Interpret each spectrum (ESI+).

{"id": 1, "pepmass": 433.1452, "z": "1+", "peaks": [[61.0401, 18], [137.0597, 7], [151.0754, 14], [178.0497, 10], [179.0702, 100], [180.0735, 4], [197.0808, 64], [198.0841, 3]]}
Ranked ion formulas (unconfirmed): C17H25N2O11+, score 0.67. Top candidate: [M+H]+ of C17H24N2O11. If C17H25N2O11+: fragments: 197.0808 C10H13O4+, 179.0702 C10H11O3+, 178.0497 C9H8NO3+, 151.0754 C9H11O2+, 137.0597 C8H9O2+. tR 2.3 min.

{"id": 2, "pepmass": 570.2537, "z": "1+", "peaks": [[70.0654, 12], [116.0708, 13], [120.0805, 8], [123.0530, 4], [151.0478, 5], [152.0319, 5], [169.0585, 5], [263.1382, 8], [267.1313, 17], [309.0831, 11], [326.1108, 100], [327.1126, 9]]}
Fragments with one fitting formula: 120.0805 C8H10N+, 116.0708 C5H10NO2+, 70.0654 C4H8N+. tR 2.3 min.

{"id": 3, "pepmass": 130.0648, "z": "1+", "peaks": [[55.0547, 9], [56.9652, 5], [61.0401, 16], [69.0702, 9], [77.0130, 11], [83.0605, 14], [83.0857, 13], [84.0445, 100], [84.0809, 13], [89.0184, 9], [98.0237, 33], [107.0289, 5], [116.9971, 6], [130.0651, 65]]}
Ion formula probably C9H8N+. Possibly formed in the source. Some main peaks are unassigned, so the spectrum may be mixed. tR 2.3 min.

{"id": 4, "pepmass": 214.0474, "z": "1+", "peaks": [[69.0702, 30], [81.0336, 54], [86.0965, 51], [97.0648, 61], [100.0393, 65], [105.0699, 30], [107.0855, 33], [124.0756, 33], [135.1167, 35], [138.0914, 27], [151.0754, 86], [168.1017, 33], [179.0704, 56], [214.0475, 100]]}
Ion formula probably C10H9NNaO3+. Another ion of the same compound would help confirm this. tR 2.3 min.

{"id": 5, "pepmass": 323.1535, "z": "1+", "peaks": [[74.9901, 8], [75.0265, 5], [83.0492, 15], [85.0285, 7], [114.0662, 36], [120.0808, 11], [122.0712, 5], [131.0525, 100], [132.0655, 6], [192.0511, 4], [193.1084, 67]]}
Fragments with one fitting formula: 120.0808 C8H10N+, 114.0662 C4H8N3O+, 85.0285 C4H5O2+, 83.0492 C5H7O+. Ranked ion formulas (unconfirmed): C15H23N4O2S+, score 0.34. tR 2.3 min.

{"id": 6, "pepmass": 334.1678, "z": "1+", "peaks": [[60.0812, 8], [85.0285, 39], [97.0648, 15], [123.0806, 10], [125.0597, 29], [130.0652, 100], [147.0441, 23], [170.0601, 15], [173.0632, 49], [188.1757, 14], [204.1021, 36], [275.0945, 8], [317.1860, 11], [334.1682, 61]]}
Fragments with one fitting formula: 130.0652 C9H8N+, 125.0597 C7H9O2+, 123.0806 C8H11O+, 97.0648 C6H9O+, 85.0285 C4H5O2+, 60.0812 C3H10N+. Ranked ion formulas (unconfirmed): C15H28NO5S+, score 0.31. tR 2.3 min.

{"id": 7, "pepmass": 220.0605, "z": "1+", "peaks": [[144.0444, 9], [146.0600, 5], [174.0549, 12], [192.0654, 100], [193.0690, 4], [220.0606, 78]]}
[M+H]+ of C11H9NO4; best candidate, uncertain: 4-hydroxy-8-methoxyquinoline-2-carboxylic acid, COc1cccc2c(O)cc(C(=O)O)nc12. Likely class: Quinolines and derivatives. tR 2.3 min.
Annotated peaks: 144.0444 = C9H6NO+ (C2H4O3 lost); 146.0600 = C9H8NO+ (C2H2O3 lost); 174.0549 = C10H8NO2+ (CH2O2 lost); 192.0654 = C10H10NO3+ (CO lost); 220.0606 = C11H10NO4+ precursor
Candidates for C11H9NO4 [M+H]+, with the chance of each: 4-hydroxy-8-methoxyquinoline-2-carboxylic acid, COc1cccc2c(O)cc(C(=O)O)nc12 (0.56); something else (0.44)

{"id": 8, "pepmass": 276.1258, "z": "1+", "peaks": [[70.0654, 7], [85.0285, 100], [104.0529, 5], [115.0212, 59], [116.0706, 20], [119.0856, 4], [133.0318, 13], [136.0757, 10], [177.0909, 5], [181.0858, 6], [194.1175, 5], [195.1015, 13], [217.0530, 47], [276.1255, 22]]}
The ion is C12H22NO4S+. This scan alone may not settle the call. tR 2.3 min.
Annotated peaks: 85.0285 = C4H5O2+; 115.0212 = C5H7OS+; 119.0856 = C9H11+; 133.0318 = C5H9O2S+; 177.0909 = C11H13O2+ (CH9NO2S lost); 181.0858 = C10H13O3+ (C2H9NOS lost); 194.1175 = C11H16NO2+ (CH6O2S lost); 195.1015 = C11H15O3+ (CH7NOS lost); 217.0530 = C9H13O4S+ (C3H9N lost); 276.1255 = C12H22NO4S+ precursor

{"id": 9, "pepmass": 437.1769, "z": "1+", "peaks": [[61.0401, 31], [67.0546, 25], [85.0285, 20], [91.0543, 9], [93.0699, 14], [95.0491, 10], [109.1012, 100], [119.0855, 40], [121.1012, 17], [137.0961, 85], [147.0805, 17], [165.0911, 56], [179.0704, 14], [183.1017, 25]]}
Ranked ion formulas (unconfirmed): C17H29N2O11+, score 0.55. Top candidate: [M+H]+ of C17H28N2O11. If C17H29N2O11+: peaks explained: 183.1017 C10H15O3+, 179.0704 C10H11O3+, 165.0911 C10H13O2+, 147.0805 C10H11O+, 137.0961 C9H13O+, 121.1012 C9H13+, 119.0855 C9H11+, 109.1012 C8H13+, 95.0491 C6H7O+, 93.0699 C7H9+, 91.0543 C7H7+, 85.0285 C4H5O2+, 67.0546 C5H7+. tR 2.3 min.

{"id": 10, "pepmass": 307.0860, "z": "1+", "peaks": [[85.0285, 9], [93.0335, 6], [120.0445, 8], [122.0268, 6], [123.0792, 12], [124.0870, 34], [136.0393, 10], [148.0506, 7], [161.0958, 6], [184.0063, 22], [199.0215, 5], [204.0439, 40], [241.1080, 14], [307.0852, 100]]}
[M+H]+ of C13H14N4O3S; best candidate, uncertain: Cc1cc(C)nc(NS(=O)(=O)c2ccc(NC=O)cc2)n1. tR 2.4 min.
Annotated peaks: 85.0285 = C4H5O2+; 93.0335 = C6H5O+; 120.0445 = C7H6NO+; 122.0268 = C3H8NO2S+; 123.0792 = C6H9N3+•; 124.0870 = C6H10N3+; 136.0393 = C7H6NO2+; 148.0506 = C7H6N3O+; 161.0958 = C11H13O+; 184.0063 = C7H6NO3S+; 204.0439 = C6H10N3O3S+; 241.1080 = C13H13N4O+ (H2O2S lost); 307.0852 = C13H15N4O3S+ precursor
Candidates for C13H14N4O3S [M+H]+, with the chance of each: Cc1cc(C)nc(NS(=O)(=O)c2ccc(NC=O)cc2)n1 (0.69); something else (0.31)

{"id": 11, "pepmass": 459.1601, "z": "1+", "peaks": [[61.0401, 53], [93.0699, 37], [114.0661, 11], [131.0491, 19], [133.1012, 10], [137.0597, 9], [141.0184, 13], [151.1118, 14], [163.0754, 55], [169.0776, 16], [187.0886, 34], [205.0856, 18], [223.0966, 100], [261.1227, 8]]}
Fragments with one fitting formula: 151.1118 C10H15O+, 141.0184 C6H5O4+, 133.1012 C10H13+, 114.0661 C4H8N3O+, 93.0699 C7H9+. tR 2.4 min.

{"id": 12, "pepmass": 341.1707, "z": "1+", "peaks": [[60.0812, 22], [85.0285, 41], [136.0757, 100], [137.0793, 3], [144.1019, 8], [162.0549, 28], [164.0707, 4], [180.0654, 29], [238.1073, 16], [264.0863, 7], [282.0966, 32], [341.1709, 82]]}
Ion formula probably C16H25N2O6+. tR 2.4 min.
Annotated peaks: 60.0812 = C3H10N+; 85.0285 = C4H5O2+; 136.0757 = C8H10NO+; 144.1019 = C7H14NO2+; 162.0549 = C9H8NO2+; 180.0654 = C9H10NO3+; 238.1073 = C12H16NO4+; 264.0863 = C13H14NO5+ (C3H11NO lost); 282.0966 = C13H16NO6+ (C3H9N lost); 341.1709 = C16H25N2O6+ precursor

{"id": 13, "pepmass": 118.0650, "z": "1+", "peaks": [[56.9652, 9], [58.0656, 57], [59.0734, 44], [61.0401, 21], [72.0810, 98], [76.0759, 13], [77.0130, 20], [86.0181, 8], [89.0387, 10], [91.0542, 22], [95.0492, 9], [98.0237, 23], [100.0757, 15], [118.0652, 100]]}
Ion formula probably C8H8N+. tR 2.4 min.

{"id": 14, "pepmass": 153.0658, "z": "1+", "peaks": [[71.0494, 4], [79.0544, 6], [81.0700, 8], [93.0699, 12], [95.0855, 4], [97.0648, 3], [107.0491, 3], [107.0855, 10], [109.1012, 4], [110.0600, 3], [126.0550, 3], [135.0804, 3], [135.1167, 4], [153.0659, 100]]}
The ion is C7H9N2O2+. tR 2.4 min.

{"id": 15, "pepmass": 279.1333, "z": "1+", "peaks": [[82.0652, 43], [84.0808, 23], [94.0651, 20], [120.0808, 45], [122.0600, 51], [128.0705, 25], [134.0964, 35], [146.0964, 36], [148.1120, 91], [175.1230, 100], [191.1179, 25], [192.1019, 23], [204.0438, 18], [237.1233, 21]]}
Ion formula probably C14H19N2O4+. tR 2.4 min.
Annotated peaks: 82.0652 = C5H8N+; 84.0808 = C5H10N+; 94.0651 = C6H8N+; 120.0808 = C8H10N+; 122.0600 = C7H8NO+; 128.0705 = C6H10NO2+; 134.0964 = C9H12N+; 146.0964 = C10H12N+; 148.1120 = C10H14N+; 175.1230 = C11H15N2+; 191.1179 = C11H15N2O+ (C3H4O3 lost); 192.1019 = C11H14NO2+ (C3H5NO2 lost); 237.1233 = C12H17N2O3+ (C2H2O lost)

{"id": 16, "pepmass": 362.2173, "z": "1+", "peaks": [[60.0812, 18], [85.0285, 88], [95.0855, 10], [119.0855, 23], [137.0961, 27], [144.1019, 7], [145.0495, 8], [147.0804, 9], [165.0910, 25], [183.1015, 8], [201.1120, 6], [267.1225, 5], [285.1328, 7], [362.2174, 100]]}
A weak lead: CAR 10:1;O3, C17H31NO7, [M+H]+. tR 2.4 min.
Annotated peaks: 60.0812 = C3H10N+; 85.0285 = C4H5O2+; 95.0855 = C7H11+; 119.0855 = C9H11+; 137.0961 = C9H13O+; 144.1019 = C7H14NO2+; 145.0495 = C6H9O4+; 147.0804 = C10H11O+; 165.0910 = C10H13O2+; 183.1015 = C10H15O3+; 201.1120 = C10H17O4+; 267.1225 = C14H19O5+ (C3H13NO2 lost); 285.1328 = C14H21O6+ (C3H11NO lost); 362.2174 = C17H32NO7+ precursor

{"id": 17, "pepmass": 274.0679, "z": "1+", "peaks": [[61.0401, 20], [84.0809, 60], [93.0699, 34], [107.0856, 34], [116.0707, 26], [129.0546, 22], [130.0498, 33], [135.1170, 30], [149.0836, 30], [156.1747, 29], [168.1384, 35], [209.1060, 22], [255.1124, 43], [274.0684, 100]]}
C12H13NNaO5+; most likely C12H13NO5 as [M+Na]+. No structure assigned. This scan alone may not settle the call. tR 2.4 min.
Annotated peaks: 84.0809 = C5H10N+; 93.0699 = C7H9+; 107.0856 = C8H11+; 116.0707 = C5H10NO2+; 129.0546 = C6H9O3+; 130.0498 = C5H8NO3+; 149.0836 = C9H11NO+•; 274.0684 = C12H13NNaO5+ precursor

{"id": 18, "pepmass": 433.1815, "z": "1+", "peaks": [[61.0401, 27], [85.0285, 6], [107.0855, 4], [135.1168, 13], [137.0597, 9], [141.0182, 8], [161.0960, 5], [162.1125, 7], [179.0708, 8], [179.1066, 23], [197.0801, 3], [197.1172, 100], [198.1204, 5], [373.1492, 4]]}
Ion formula probably C18H29N2O10+. Another ion of the same compound would help confirm this. tR 2.4 min.
Annotated peaks: 85.0285 = C4H5O2+; 107.0855 = C8H11+; 135.1168 = C10H15+; 137.0597 = C8H9O2+; 141.0182 = C6H5O4+; 161.0960 = C11H13O+; 162.1125 = C7H16NO3+; 179.0708 = C10H11O3+; 179.1066 = C11H15O2+; 197.1172 = C11H17O3+

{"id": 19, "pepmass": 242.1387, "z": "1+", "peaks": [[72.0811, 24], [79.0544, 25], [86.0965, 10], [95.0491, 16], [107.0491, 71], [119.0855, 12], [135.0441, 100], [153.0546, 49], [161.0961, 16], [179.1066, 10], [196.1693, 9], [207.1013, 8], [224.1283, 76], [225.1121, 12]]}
The ion is C12H20NO4+. tR 2.4 min.
Annotated peaks: 72.0811 = C4H10N+; 79.0544 = C6H7+; 86.0965 = C5H12N+; 95.0491 = C6H7O+; 107.0491 = C7H7O+; 119.0855 = C9H11+; 153.0546 = C8H9O3+ (C4H11NO lost); 161.0961 = C11H13O+ (CH7NO3 lost); 179.1066 = C11H15O2+ (CH5NO2 lost); 207.1013 = C12H15O3+ (H2O + NH3 lost); 224.1283 = C12H18NO3+ (H2O lost); 225.1121 = C12H17O4+ (NH3 lost)

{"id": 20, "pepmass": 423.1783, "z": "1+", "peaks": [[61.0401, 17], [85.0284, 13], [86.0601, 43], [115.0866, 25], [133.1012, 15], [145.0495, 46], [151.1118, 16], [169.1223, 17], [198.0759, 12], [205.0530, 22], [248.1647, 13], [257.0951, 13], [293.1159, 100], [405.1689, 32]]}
[M+H]+ of C17H30N2O8S; best candidate, uncertain: CC(C)(CO)C(O)C(=O)NCCC(=O)NCCSC(=O)CC(O)CCC(=O)O. tR 2.4 min.
Annotated peaks: 85.0284 = C4H5O2+; 86.0601 = C4H8NO+; 115.0866 = C5H11N2O+; 133.1012 = C10H13+; 145.0495 = C6H9O4+; 151.1118 = C10H15O+; 169.1223 = C10H17O2+; 198.0759 = C9H12NO4+; 205.0530 = C8H13O4S+; 248.1647 = C15H22NO2+; 257.0951 = C11H17N2O3S+; 293.1159 = C11H21N2O5S+; 405.1689 = C17H29N2O7S+ (H2O lost)
Candidates for C17H30N2O8S [M+H]+, with the chance of each: CC(C)(CO)C(O)C(=O)NCCC(=O)NCCSC(=O)CC(O)CCC(=O)O (0.64); something else (0.36)

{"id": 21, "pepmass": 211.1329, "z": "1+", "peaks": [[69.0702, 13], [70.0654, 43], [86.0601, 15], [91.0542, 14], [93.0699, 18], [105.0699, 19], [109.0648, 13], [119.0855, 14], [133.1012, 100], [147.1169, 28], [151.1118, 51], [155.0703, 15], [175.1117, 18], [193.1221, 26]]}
Precursor loses H2O to 193.1221, 2 H2O to 175.1117, C2H4O2 to 151.1118, CH2O2 + H2O to 147.1169. Fragments with one fitting formula: 155.0703 C8H11O3+, 151.1118 C10H15O+, 147.1169 C11H15+, 133.1012 C10H13+, 119.0855 C9H11+, 109.0648 C7H9O+, 105.0699 C8H9+, 93.0699 C7H9+, 91.0542 C7H7+, 69.0702 C5H9+. tR 2.4 min.

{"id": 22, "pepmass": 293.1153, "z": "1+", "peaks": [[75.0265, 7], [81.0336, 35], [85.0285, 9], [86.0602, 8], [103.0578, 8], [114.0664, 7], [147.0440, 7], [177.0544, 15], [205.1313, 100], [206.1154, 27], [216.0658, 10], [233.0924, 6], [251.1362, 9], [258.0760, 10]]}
Fragments with one fitting formula: 114.0664 C4H8N3O+, 86.0602 C4H8NO+, 85.0285 C4H5O2+, 81.0336 C5H5O+. tR 2.4 min.

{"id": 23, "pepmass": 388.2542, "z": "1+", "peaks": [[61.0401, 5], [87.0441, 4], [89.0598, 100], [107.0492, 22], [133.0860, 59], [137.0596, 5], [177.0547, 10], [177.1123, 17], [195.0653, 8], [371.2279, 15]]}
[M+NH4]+ of C16H34O9, probably Octaethylene glycol, OCCOCCOCCOCCOCCOCCOCCOCCO. tR 2.4 min.
Annotated peaks: 87.0441 = C4H7O2+; 89.0598 = C4H9O2+ (*CCOCCO); 107.0492 = C7H7O+; 133.0860 = C6H13O3+ (*CCOCCOCCO); 137.0596 = C8H9O2+; 177.0547 = C10H9O3+; 177.1123 = C8H17O4+ (*CCOCCOCCOCCO); 195.0653 = C10H11O4+; 371.2279 = C16H35O9+ (NH3 lost)
Candidates for C16H34O9 [M+NH4]+, with the chance of each: Octaethylene glycol, OCCOCCOCCOCCOCCOCCOCCOCCO (0.88); something else (0.12)

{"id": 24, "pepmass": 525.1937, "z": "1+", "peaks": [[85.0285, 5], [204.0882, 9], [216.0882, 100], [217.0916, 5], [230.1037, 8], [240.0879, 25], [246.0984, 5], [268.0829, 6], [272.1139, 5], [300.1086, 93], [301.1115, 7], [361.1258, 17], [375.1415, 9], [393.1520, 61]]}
[M+H]+ of C21H28N6O10; best candidate, uncertain: COC(=O)NC(C(=O)OC)C(O)Cc1c(C)nc2n(C)c3c(ncn3C3OC(CO)C(O)C3O)c(=O)n12. Likely class: Purine nucleosides. tR 2.4 min.
Annotated peaks: 85.0285 = C4H5O2+; 204.0882 = C9H10N5O+; 216.0882 = C10H10N5O+; 230.1037 = C11H12N5O+; 240.0879 = C12H10N5O+; 246.0984 = C11H12N5O2+; 268.0829 = C13H10N5O2+; 361.1258 = C15H17N6O5+; 375.1415 = C16H19N6O5+; 393.1520 = C16H21N6O6+
Candidates for C21H28N6O10 [M+H]+, with the chance of each: COC(=O)NC(C(=O)OC)C(O)Cc1c(C)nc2n(C)c3c(ncn3C3OC(CO)C(O)C3O)c(=O)n12 (0.59); something else (0.41)

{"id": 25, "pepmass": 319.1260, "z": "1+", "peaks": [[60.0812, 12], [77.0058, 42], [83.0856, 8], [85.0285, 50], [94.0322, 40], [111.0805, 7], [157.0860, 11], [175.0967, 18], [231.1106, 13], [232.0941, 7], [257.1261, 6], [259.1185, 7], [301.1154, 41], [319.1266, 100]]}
C14H20N2NaO5+; most likely C14H20N2O5 as [M+Na]+. No structure assigned. tR 2.4 min.
Annotated peaks: 60.0812 = C3H10N+; 83.0856 = C6H11+; 85.0285 = C4H5O2+; 111.0805 = C7H11O+; 157.0860 = C8H13O3+; 175.0967 = C8H15O4+; 231.1106 = C11H16N2NaO2+ (C3H4O3 lost); 232.0941 = C11H15NNaO3+ (C3H5NO2 lost); 257.1261 = C13H18N2NaO2+ (CH2O3 lost); 259.1185 = C13H18NNaO3+•; 301.1154 = C14H18N2NaO4+ (H2O lost); 319.1266 = C14H20N2NaO5+ precursor
Candidates for C14H20N2O5 [M+Na]+, with the chance of each: CC(=O)NC(CCCCn1c(C=O)ccc1CO)C(=O)O (in silico) (0.13); CC=CC1CC(C(=O)O)N2C(=O)CC(O)C(NC(C)=O)C12 (0.10); something else (0.77)

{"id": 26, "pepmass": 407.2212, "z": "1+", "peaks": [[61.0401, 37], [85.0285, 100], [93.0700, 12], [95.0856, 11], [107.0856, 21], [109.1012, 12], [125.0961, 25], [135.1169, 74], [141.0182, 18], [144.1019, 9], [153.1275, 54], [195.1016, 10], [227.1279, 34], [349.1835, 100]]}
C18H35N2O6S+; most likely C18H34N2O6S as [M+H]+. No structure assigned. This scan alone may not settle the call. tR 2.4 min.
Annotated peaks: 85.0285 = C4H5O2+; 93.0700 = C7H9+; 95.0856 = C7H11+; 107.0856 = C8H11+; 109.1012 = C8H13+; 125.0961 = C8H13O+; 135.1169 = C10H15+; 141.0182 = C6H5O4+; 144.1019 = C7H14NO2+; 153.1275 = C10H17O+; 195.1016 = C11H15O3+; 227.1279 = C12H19O4+
Candidates for C18H34N2O6S [M+H]+, with the chance of each: CCCCCC(CC(=O)OC(CC(=O)[O-])C[N+](C)(C)C)SCC(N)C(=O)O (in silico) (0.15); something else (0.85)

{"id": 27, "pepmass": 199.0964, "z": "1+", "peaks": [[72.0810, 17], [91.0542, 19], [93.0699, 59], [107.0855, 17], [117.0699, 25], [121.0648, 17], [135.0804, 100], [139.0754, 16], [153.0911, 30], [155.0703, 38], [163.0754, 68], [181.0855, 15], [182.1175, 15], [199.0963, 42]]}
C10H15O4+; most likely C10H14O4 as [M+H]+. No structure assigned. tR 2.5 min.
Annotated peaks: 91.0542 = C7H7+; 93.0699 = C7H9+; 107.0855 = C8H11+ (C2H4O4 lost); 117.0699 = C9H9+ (CH6O4 lost); 121.0648 = C8H9O+ (C2H6O3 lost); 135.0804 = C9H11O+ (CH2O2 + H2O lost); 139.0754 = C8H11O2+ (C2H4O2 lost); 153.0911 = C9H13O2+ (CH2O2 lost); 155.0703 = C8H11O3+ (C2H4O lost); 163.0754 = C10H11O2+ (2 H2O lost); 181.0855 = C10H13O3+ (H2O lost); 199.0963 = C10H15O4+ precursor

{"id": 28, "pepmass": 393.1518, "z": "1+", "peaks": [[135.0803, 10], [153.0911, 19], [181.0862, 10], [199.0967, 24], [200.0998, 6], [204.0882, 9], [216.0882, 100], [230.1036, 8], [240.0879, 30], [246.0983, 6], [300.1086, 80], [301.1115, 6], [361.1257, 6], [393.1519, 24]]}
[M+H]+ of C16H20N6O6; best candidate, uncertain: COC(=O)NC(C(=O)OC)C(O)Cc1c(C)nc2n(C)c3nc[nH]c3c(=O)n12. This scan alone may not settle the call. tR 2.5 min.
Annotated peaks: 135.0803 = C9H11O+; 153.0911 = C9H13O2+; 181.0862 = C10H13O3+; 199.0967 = C10H15O4+; 204.0882 = C9H10N5O+; 216.0882 = C10H10N5O+; 230.1036 = C11H12N5O+; 240.0879 = C12H10N5O+; 246.0983 = C11H12N5O2+; 300.1086 = C14H14N5O3+ (C2H7NO3 lost); 361.1257 = C15H17N6O5+ (CH4O lost); 393.1519 = C16H21N6O6+ precursor
Candidates for C16H20N6O6 [M+H]+, with the chance of each: COC(=O)NC(C(=O)OC)C(O)Cc1c(C)nc2n(C)c3nc[nH]c3c(=O)n12 (0.61); something else (0.39)

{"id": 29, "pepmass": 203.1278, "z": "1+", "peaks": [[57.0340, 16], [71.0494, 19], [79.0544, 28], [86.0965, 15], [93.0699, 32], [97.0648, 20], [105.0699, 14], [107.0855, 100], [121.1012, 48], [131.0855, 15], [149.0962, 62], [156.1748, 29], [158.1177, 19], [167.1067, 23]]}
Precursor loses 2 H2O to 167.1067, 3 H2O to 149.0962. Fragments with one fitting formula: 158.1177 C8H16NO2+, 97.0648 C6H9O+, 86.0965 C5H12N+, 71.0494 C4H7O+, 57.0340 C3H5O+. tR 2.5 min.

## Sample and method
Organism or sample type: Homo sapiens
Acquired on: Q Exactive
Study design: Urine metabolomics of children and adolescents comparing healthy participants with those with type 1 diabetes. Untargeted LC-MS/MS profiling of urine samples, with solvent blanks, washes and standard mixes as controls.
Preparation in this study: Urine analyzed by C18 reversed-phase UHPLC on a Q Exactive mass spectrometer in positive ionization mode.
Method: C18 RP-UHPLC positive mode, Q Exactive
Material: urine
Clinical group: healthy
Data set: SEED Grants - - Urine
Repository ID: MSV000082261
